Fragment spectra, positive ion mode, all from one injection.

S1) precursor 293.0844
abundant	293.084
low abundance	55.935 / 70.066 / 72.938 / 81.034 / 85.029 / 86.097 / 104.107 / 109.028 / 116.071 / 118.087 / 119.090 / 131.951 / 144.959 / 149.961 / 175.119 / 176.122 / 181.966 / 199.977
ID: Likely iron adduct ion: FeC11H24NO2Cl+. Confidence 0.58. Observed at 1.3 min. Energy setting: 40.

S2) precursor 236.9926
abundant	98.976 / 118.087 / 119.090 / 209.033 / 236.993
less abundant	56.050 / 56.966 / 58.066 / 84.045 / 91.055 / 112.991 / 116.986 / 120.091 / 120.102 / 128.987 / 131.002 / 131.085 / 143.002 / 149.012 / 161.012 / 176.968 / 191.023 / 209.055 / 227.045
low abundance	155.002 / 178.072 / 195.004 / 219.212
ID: Small ions: 84.045 C4H6NO+, 56.050 C3H6N+. Observed at 1.3 min. Energy setting: 40.

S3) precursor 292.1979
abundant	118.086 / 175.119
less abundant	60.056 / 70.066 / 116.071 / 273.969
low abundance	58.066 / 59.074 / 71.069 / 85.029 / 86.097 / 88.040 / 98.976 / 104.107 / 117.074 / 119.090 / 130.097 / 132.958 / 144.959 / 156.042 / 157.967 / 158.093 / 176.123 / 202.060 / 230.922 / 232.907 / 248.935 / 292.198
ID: Small ions: 118.086 C5H12NO2+, 116.071 C5H10NO2+, 70.066 C4H8N+. Observed at 1.3 min. Energy setting: 40.

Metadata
Organism or sample type: Triticum aestivum
Instrument: Thermo Q Exactive HF-X Orbitrap
Method: positive polarity, C18
Strain: Zhengmai 7698
Extract: 80% methanol
Material: grain
Sample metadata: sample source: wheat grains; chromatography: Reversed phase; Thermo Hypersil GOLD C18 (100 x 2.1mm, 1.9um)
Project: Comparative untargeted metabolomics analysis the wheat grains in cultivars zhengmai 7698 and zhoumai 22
